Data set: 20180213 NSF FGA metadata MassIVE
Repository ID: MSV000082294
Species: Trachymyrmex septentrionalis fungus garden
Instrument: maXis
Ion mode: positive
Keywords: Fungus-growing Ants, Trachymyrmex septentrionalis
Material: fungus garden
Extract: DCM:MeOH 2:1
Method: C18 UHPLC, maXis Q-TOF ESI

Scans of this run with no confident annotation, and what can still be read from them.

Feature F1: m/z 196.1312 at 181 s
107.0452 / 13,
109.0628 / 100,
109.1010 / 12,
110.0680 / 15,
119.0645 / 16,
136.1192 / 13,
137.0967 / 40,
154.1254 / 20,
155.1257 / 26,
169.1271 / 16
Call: Ion formula C11H18NO2+; adduct and structure open. This scan alone may not settle the call. Some main peaks are unassigned, so the spectrum may be mixed.

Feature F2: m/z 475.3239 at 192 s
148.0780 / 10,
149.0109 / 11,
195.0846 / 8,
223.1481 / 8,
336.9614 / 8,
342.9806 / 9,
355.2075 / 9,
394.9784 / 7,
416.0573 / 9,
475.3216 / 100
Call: Ion formula C24H44N4NaO4+; adduct and structure open. This ion alone may not settle the call.

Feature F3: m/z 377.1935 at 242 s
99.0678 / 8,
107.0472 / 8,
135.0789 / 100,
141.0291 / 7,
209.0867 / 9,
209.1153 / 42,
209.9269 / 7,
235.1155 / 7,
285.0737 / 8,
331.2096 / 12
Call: [M+H]+ of C21H28O6, probably Bisphenol A bis(2,3-dihydroxypropyl) ether, CC(C)(c1ccc(OCC(O)CO)cc1)c1ccc(OCC(O)CO)cc1.
Fragment ions: 135.0789 C9H11O+; 209.1153 C12H17O3+ from *C(C)(C)c1ccc(OCC(O)CO)cc1; 235.1155 C10H19O6+
Candidates for C21H28O6 [M+H]+, with the chance of each: Bisphenol A bis(2,3-dihydroxypropyl) ether, CC(C)(c1ccc(OCC(O)CO)cc1)c1ccc(OCC(O)CO)cc1 85%; something else 15%

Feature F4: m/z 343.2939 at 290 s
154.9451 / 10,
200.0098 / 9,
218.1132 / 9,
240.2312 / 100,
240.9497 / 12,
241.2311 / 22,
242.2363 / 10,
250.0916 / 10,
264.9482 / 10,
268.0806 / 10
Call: Tentative composition C19H39N2O3+. The call may need more than this one scan.
Fragment ions: 240.2312 C15H30NO+

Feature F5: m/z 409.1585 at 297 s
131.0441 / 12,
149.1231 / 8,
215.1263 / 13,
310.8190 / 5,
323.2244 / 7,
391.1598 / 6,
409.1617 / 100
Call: Tentative composition C22H26NaO6+. This ion alone may not settle the call.

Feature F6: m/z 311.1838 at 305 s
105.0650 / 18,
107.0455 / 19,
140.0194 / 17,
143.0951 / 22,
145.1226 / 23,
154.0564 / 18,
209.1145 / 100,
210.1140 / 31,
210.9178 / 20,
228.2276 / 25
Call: Tentative composition C17H27O5+. The call may need more than this one scan. Some main peaks are unassigned, so the spectrum may be mixed.

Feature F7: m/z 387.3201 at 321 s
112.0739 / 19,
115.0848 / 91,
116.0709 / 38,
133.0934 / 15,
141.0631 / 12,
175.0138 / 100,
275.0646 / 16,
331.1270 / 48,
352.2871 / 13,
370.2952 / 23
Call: Tentative composition C21H43N2O4+.

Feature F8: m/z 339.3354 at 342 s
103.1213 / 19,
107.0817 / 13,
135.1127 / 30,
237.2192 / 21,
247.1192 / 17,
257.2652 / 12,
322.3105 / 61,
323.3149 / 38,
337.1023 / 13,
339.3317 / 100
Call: Losses from the precursor: NH3 to 322.3105. No formula scored well. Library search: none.

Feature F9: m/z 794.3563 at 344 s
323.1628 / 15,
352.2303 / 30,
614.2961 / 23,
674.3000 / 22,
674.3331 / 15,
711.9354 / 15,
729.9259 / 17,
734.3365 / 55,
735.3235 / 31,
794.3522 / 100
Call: Losses from the precursor: C2H4O2 to 734.3365, C6H12O6 to 614.2961. No formula scored well. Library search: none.

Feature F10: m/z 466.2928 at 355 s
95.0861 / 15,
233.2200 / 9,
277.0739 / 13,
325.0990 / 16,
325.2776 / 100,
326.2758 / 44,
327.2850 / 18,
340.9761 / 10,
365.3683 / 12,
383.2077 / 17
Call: Tentative composition C22H45NO7P+. Some main peaks are unassigned, so the spectrum may be mixed.

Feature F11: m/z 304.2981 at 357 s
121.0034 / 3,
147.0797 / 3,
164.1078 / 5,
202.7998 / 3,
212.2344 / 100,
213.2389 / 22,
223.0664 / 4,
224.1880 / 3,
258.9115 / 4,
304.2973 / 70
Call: Ion formula C21H38N+; adduct and structure open. This scan alone may not settle the call. Some main peaks are unassigned, so the spectrum may be mixed.

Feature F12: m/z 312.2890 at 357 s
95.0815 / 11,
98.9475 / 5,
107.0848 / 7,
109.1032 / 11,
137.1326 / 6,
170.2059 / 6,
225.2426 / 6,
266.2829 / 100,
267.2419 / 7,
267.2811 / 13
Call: Losses from the precursor: CH2O2 to 266.2829. Tentative formulas, best first: C19H38NO2+ 0.68. If right, neutral C19H37NO2, [M+H]+. Assuming C19H38NO2+: peaks explained: 266.2829 C18H36N+, 137.1326 C10H17+, 107.0848 C8H11+. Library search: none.

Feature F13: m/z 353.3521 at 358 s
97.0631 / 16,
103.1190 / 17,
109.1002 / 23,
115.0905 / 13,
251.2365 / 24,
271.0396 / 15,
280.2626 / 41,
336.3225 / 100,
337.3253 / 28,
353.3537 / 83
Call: Likely the lipid FA 18:1 amide of putrescine (C22H44N2O, [M+H]+).
Fragment ions: 109.1002 C8H13+; 251.2365 C17H31O+; 280.2626 C18H34NO+ (C4H11N lost); 336.3225 C22H42NO+ (NH3 lost); 353.3537 C22H45N2O+ (precursor)

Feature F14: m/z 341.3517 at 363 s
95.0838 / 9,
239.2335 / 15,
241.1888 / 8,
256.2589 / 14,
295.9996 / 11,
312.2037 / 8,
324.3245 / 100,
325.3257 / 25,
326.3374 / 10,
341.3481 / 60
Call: Losses from the precursor: NH3 to 324.3245. Tentative formulas, best first: C21H45N2O+ 0.17. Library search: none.

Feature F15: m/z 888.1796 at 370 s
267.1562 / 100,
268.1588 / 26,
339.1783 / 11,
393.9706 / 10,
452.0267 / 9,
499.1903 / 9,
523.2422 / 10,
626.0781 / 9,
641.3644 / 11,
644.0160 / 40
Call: Tentative composition C39H38NO23+.
Fragment ions: 267.1562 C15H23O4+; 339.1783 C18H27O6+; 393.9706 C7H8NO18+; 499.1903 C34H27O4+; 644.0160 C26H14NO19+

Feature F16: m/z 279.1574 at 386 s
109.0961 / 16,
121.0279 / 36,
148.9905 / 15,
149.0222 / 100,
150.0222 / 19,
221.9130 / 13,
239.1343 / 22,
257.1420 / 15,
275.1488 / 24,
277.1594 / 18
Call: Ion C16H23O4+, likely [M+H]+ of C16H22O4; structure open. Some main peaks are unassigned, so the spectrum may be mixed.

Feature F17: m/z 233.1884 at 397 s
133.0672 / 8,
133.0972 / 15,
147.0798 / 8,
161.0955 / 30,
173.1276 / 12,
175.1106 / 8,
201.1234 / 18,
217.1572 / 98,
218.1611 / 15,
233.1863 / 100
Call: Tentative formulas, best first: C16H25O+ 0.46. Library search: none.

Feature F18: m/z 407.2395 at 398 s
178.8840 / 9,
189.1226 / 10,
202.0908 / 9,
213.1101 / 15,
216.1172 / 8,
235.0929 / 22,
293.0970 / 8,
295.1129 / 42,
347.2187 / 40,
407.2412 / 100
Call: Tentative composition C21H36NaO6+.
Fragment ions: 235.0929 C11H16NaO4+; 293.0970 C13H18NaO6+; 295.1129 C13H20NaO6+; 347.2187 C19H32NaO4+ (C2H4O2 lost); 407.2412 C21H36NaO6+ (precursor)

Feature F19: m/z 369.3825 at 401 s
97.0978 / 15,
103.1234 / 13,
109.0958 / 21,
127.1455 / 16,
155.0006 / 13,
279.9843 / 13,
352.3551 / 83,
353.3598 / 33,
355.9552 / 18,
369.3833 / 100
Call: Ion C23H49N2O+, likely [M+H]+ of C23H48N2O; structure open.

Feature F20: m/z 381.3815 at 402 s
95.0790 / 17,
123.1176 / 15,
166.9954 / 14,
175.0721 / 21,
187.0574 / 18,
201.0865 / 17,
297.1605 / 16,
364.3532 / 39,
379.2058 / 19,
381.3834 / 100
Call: Losses from the precursor: NH3 to 364.3532. Low-mass fragments fit 123.1176 C9H15+. No formula scored well. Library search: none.

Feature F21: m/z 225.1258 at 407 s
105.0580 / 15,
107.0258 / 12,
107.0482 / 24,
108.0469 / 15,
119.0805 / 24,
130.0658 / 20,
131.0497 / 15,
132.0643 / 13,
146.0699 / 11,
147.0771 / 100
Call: Low-mass fragments fit 119.0805 C4H11N2O2+. No formula scored well. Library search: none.

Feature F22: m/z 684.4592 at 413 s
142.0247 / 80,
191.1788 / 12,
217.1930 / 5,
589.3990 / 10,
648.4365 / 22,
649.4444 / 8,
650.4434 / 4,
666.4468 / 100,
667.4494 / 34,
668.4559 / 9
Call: Losses from the precursor: H2O to 666.4468, 2 H2O to 648.4365. No formula scored well. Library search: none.

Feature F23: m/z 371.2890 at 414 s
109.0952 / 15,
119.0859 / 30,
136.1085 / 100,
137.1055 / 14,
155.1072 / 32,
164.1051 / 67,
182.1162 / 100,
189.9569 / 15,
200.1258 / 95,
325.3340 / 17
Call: Ion formula C20H39N2O4+; adduct and structure open. Some main peaks are unassigned, so the spectrum may be mixed.

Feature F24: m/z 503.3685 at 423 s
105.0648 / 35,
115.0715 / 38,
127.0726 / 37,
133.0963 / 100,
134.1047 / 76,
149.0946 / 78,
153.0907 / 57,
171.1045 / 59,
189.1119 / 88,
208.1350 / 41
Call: Low-mass fragments fit 133.0963 C5H13N2O2+, 105.0648 C3H9N2O2+. No formula scored well. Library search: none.

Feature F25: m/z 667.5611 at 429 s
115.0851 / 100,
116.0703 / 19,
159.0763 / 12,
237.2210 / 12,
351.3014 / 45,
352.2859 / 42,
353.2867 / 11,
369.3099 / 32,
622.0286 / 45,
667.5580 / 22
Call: Ion C39H75N2O6+, likely [M+H]+ of C39H74N2O6; structure open. Likely class: Carboxylic acids and derivatives.
Fragment ions: 115.0851 C5H11N2O+; 116.0703 C5H10NO2+; 159.0763 C6H11N2O3+; 237.2210 C16H29O+; 352.2859 C21H38NO3+; 369.3099 C21H41N2O3+; 667.5580 C39H75N2O6+ (precursor)

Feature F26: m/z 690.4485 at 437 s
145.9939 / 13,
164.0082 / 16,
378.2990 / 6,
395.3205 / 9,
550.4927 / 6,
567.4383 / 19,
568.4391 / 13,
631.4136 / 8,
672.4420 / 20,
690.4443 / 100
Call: No formula scored well. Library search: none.

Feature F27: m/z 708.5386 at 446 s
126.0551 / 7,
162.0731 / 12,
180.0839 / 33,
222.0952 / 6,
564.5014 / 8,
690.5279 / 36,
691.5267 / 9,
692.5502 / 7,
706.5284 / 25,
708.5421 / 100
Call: [M+H]+ of C41H73NO8; probably Bacteriohopanetetrol carbapseudopentose ether, CC(CCC(O)C(O)C(O)COC1C(N)C(O)C(O)C1(O)CO)C1CCC2(C)C1CCC1(C)C2CCC2C3(C)CCCC(C)(C)C3CCC21C or a near isomer.

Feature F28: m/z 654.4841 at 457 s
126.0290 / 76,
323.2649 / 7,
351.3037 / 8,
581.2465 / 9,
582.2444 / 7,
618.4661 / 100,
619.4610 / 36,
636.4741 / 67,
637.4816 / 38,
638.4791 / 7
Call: Losses from the precursor: H2O to 636.4741, 2 H2O to 618.4661. No formula scored well. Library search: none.

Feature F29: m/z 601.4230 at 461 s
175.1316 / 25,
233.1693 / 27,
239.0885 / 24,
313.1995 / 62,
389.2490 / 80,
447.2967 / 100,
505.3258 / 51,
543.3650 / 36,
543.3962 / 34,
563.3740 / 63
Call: No formula scored well. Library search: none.

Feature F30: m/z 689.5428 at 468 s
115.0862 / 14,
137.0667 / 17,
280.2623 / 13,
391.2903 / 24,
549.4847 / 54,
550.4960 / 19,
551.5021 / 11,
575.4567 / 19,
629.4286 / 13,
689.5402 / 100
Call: Tentative composition C36H73N4O8+. The call may need more than this one scan.
Fragment ions: 115.0862 C5H11N2O+; 280.2623 C18H34NO+; 391.2903 C18H39N4O5+; 550.4960 C33H64N3O3+; 689.5402 C36H73N4O8+ (precursor)
Candidates for C18H36N2O4 [2M+H]+, with the chance of each: CCCCCCCCCCCC(=O)NCCN(CCO)CC(=O)O 30%; something else 70%

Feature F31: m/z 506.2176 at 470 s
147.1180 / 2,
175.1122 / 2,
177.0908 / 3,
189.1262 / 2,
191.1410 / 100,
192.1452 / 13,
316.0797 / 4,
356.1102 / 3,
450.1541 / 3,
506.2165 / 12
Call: Tentative composition C30H36NO2S2+.
Fragment ions: 191.1410 C13H19O+; 506.2165 C30H36NO2S2+ (precursor)

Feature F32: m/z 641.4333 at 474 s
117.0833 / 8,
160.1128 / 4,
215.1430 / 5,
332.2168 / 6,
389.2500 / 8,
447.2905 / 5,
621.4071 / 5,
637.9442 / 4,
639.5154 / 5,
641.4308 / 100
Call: Low-mass fragments fit 160.1128 C11H14N+. No formula scored well. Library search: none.

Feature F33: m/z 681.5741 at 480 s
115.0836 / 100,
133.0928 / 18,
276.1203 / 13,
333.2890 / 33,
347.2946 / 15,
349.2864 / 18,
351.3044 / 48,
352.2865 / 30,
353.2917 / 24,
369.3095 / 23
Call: Tentative composition C40H77N2O6+.
Fragment ions: 276.1203 C15H18NO4+; 333.2890 C21H37N2O+; 347.2946 C23H39O2+; 351.3044 C26H39+; 369.3095 C21H41N2O3+
Candidates for C40H76N2O6 [M+H]+, with the chance of each: CCCCCCCCCCCCCC(CC(=O)NC(CCCN)C(=O)O)OC(=O)C(O)CCCCCCCCC1CC1CCCCCC 20%; CCCCCCCCCCCCCC(CC(=O)NC(CCCN)C(=O)O)OC(=O)CC(O)CCCCCCCC1CC1CCCCCC 4%; something else 76%

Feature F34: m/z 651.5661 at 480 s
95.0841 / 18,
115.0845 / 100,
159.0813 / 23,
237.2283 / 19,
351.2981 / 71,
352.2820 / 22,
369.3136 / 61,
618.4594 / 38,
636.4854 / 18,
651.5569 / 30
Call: Tentative composition C39H75N2O5+.
